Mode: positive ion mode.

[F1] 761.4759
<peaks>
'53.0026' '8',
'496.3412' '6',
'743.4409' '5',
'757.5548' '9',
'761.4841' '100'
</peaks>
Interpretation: Ion formula probably C41H70NaO11+. This ion alone may not settle the call. It comes off at 3.1 min.

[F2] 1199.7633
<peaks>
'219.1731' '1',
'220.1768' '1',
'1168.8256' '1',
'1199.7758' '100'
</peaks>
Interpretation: [M+Na]+ of C73H108O12; best candidate, uncertain: Antioxidant 1010, CC(C)(C)c1cc(CCC(=O)OCC(COC(=O)CCc2cc(C(C)(C)C)c(O)c(C(C)(C)C)c2)(COC(=O)CCc2cc(C(C)(C)C)c(O)c(C(C)(C)C)c2)COC(=O)CCc2cc(C(C)(C)C)c(O)c(C(C)(C)C)c2)cc(C(C)(C)C)c1O. This scan alone may not settle the call. It comes off at 3.4 min.
Candidates for C73H108O12 [M+Na]+, with the chance of each: Antioxidant 1010, CC(C)(C)c1cc(CCC(=O)OCC(COC(=O)CCc2cc(C(C)(C)C)c(O)c(C(C)(C)C)c2)(COC(=O)CCc2cc(C(C)(C)C)c(O)c(C(C)(C)C)c2)COC(=O)CCc2cc(C(C)(C)C)c(O)c(C(C)(C)C)c2)cc(C(C)(C)C)c1O: 0.59; other: 0.41

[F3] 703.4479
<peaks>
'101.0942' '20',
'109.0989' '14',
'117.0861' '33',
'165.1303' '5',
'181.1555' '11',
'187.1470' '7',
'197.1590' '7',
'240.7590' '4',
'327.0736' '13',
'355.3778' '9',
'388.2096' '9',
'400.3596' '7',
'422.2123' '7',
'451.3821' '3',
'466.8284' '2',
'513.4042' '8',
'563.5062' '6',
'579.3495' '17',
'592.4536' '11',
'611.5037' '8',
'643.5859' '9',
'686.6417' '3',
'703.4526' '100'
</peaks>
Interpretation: Ion formula probably C42H64NaO7+. This scan alone may not settle the call. It comes off at 3.4 min.

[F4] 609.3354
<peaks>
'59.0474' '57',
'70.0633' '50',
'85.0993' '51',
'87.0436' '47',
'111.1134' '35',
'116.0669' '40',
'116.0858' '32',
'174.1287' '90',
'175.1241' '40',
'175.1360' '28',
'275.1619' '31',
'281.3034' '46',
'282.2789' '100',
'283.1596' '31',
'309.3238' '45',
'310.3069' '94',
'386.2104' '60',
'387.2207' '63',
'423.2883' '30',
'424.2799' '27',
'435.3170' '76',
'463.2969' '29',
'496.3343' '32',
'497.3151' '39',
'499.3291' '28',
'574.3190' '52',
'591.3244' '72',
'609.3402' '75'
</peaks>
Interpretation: Losses from the precursor: H2O to 591.3244. By mass alone: 87.0436 C4H7O2+, 85.0993 C6H13+, 70.0633 C4H8N+, 59.0474 C3H7O+. Tentative formulas, best first: C31H49N2O10+ (score 0.24, explains 83%); C38H45N2O5+ (score 0.16, explains 83%). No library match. It comes off at 2.8 min.

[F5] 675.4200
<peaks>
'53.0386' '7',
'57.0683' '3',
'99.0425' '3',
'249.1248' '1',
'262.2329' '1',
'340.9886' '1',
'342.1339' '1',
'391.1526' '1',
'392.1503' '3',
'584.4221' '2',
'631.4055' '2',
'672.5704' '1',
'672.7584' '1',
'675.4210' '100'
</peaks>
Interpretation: Ion C40H60NaO7+, likely [M+Na]+ of C40H60O7; structure open. This scan alone may not settle the call. It comes off at 3.3 min.

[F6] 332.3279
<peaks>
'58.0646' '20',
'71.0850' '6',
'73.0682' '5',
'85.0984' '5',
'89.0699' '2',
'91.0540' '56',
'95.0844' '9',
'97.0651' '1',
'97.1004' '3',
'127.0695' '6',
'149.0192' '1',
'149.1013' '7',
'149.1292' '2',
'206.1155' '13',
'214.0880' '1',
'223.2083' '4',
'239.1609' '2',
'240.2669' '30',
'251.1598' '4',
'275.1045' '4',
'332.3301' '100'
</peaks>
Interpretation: [M]+ of C23H42N; probably Benzyl-dimethyl-tetradecylammonium, CCCCCCCCCCCCCC[N+](C)(C)Cc1ccccc1 or a near isomer. Likely class: Benzene and substituted derivatives. This scan alone may not settle the call. It comes off at 3.0 min.
Candidates for C23H42N [M]+, with the chance of each: Benzyl-dimethyl-tetradecylammonium, CCCCCCCCCCCCCC[N+](C)(C)Cc1ccccc1: 0.88; other: 0.12

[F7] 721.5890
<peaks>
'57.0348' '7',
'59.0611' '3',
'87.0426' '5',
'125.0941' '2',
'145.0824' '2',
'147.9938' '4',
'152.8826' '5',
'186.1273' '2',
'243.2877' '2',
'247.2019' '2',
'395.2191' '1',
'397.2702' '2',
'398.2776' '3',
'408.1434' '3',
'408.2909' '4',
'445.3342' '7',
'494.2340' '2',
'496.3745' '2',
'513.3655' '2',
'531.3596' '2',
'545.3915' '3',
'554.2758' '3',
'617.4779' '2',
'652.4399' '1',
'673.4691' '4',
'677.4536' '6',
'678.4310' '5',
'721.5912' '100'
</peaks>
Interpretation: Ion formula probably C51H77O2+. This scan alone may not settle the call. It comes off at 3.5 min.

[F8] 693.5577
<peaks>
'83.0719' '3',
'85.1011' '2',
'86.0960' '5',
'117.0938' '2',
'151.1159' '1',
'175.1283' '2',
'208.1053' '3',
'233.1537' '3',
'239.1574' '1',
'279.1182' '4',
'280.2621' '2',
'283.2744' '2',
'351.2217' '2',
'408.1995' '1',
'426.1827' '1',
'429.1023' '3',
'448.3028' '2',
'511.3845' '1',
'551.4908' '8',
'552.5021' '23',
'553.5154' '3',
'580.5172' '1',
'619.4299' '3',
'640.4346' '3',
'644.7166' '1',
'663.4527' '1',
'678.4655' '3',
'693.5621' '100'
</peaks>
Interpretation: By mass alone: 86.0960 C5H12N+, 85.1011 C6H13+. Formula: undetermined. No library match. It comes off at 2.9 min.

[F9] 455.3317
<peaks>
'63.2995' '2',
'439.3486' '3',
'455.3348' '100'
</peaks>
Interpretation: Ion formula probably C24H48NaO6+. This scan alone may not settle the call. It comes off at 2.9 min.

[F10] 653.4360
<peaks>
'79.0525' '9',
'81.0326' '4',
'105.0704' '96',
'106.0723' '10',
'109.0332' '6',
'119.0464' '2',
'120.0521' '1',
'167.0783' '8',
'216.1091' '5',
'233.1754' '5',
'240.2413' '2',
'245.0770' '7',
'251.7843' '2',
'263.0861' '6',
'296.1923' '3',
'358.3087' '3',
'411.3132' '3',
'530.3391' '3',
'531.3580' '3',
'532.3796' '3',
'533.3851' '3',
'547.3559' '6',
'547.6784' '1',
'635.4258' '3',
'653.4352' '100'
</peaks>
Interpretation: Ion formula probably C40H61O7+. This ion alone may not settle the call. It comes off at 3.3 min.

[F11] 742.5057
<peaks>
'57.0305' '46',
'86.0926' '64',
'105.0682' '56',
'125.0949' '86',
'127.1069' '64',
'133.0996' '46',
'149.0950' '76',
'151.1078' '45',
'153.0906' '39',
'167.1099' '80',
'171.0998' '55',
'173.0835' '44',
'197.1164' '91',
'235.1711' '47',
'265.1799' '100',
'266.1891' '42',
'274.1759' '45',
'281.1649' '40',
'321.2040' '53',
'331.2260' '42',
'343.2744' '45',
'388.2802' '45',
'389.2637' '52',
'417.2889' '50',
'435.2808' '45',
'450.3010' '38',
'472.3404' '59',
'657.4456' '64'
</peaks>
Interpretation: Ion formula probably C40H72NO11+. It comes off at 3.2 min.

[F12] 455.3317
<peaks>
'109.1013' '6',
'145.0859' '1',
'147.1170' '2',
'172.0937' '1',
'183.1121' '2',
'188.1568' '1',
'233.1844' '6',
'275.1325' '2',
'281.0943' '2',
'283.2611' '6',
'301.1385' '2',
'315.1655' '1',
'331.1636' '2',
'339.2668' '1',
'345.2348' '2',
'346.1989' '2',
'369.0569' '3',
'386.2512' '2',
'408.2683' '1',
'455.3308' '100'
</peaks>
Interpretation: Ion formula probably C24H48NaO6+. This scan alone may not settle the call. It comes off at 2.9 min.

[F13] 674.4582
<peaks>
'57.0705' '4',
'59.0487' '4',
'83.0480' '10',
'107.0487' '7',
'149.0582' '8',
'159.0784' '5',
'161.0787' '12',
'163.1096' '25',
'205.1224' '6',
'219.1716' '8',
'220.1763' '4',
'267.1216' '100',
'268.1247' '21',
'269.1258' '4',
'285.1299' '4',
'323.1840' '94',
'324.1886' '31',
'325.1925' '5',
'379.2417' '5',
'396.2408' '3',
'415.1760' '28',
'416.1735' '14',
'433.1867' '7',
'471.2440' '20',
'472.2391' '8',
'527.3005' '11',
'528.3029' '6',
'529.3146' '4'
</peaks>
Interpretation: Likely CC(C)(C)c1cc(CCC(=O)OCC(CO)(CO)COC(=O)CCc2cc(C(C)(C)C)c(O)c(C(C)(C)C)c2)cc(C(C)(C)C)c1O (C39H60O8, [M+NH4]+). Likely class: Benzene and substituted derivatives. It comes off at 2.8 min.
Candidates for C39H60O8 [M+NH4]+, with the chance of each: CC(C)(C)c1cc(CCC(=O)OCC(CO)(CO)COC(=O)CCc2cc(C(C)(C)C)c(O)c(C(C)(C)C)c2)cc(C(C)(C)C)c1O: 0.74; other: 0.26

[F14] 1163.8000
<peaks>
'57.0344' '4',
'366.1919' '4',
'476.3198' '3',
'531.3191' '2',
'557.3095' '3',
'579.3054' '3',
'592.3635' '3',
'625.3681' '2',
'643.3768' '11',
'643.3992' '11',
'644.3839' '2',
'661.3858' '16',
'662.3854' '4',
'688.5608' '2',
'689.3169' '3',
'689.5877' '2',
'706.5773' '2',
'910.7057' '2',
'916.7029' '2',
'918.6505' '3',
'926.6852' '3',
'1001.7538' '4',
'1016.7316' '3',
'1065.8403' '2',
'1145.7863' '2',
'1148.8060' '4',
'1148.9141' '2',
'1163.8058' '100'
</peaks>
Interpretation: Losses from the precursor: H2O to 1145.7863, C6H10O5 to 1001.7538. By mass alone: 57.0344 C3H5O+. Formula: undetermined. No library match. It comes off at 3.5 min.

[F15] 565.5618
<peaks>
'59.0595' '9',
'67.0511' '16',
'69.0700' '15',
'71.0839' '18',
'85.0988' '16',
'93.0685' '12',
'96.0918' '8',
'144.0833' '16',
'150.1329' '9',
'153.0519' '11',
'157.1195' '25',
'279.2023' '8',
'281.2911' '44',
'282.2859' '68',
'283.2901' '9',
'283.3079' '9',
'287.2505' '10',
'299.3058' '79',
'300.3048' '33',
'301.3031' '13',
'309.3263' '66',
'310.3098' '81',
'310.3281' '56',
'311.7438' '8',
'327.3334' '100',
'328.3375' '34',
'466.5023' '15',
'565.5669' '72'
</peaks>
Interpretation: Ion C36H73N2O2+, likely [M+H]+ of C36H72N2O2; structure open. It comes off at 2.8 min.
Candidates for C36H72N2O2 [M+H]+, with the chance of each: N-[2-(hexadecanoylamino)ethyl]octadecanamide, CCCCCCCCCCCCCCCCCC(=O)NCCNC(=O)CCCCCCCCCCCCCCC: 0.38; N-[4-(hexadecanoylamino)butyl]hexadecanamide, CCCCCCCCCCCCCCCC(=O)NCCCCNC(=O)CCCCCCCCCCCCCCC: 0.14; other: 0.48

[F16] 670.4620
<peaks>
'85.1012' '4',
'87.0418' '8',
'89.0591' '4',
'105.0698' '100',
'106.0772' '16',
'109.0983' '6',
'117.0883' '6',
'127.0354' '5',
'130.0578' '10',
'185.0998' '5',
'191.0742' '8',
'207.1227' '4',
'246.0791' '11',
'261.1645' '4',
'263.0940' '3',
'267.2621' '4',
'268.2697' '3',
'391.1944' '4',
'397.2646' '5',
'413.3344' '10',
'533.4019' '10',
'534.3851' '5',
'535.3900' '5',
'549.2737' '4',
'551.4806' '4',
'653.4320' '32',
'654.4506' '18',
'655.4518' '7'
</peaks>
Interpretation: Losses from the precursor: NH3 to 653.4320. Ion C40H64NO7+, likely [M+NH4]+ of C40H60O7; structure open. This scan alone may not settle the call. It comes off at 3.3 min.
Candidates for C40H60O7 [M+NH4]+, with the chance of each: CCCCCCCCCCCCCCCCCC(=O)OCC(O)C1OC(c2ccc(C)cc2)OC2COC(c3ccc(C)cc3)OC21: 0.35; other: 0.65

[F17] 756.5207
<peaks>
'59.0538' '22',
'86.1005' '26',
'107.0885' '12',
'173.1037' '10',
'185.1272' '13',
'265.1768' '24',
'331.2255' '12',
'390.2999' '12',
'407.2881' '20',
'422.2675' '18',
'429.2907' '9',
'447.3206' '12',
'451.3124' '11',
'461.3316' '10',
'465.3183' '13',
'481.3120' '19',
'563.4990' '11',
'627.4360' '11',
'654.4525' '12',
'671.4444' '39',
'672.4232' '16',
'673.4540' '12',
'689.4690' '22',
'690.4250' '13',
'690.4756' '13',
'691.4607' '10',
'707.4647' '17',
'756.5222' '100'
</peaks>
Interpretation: Ion formula probably C41H75NO9P+. This scan alone may not settle the call. It comes off at 3.1 min.

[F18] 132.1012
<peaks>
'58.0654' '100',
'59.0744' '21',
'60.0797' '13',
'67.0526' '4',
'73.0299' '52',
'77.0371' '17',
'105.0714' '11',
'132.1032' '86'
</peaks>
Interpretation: By mass alone: 60.0797 C3H10N+, 58.0654 C3H8N+. Formula: undetermined. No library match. It comes off at 3.0 min.

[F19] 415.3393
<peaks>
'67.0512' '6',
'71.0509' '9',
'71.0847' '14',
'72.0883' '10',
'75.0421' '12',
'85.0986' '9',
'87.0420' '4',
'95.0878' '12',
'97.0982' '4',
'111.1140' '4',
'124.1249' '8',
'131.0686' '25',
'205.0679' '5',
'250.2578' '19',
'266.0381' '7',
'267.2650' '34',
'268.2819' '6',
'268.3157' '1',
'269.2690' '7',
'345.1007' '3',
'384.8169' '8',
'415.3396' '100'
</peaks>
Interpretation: The ion is C24H47O5+. This scan alone may not settle the call. It comes off at 2.9 min.

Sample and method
Organism: Antarctic bacteria
Instrument: Agilent QTOF
Project: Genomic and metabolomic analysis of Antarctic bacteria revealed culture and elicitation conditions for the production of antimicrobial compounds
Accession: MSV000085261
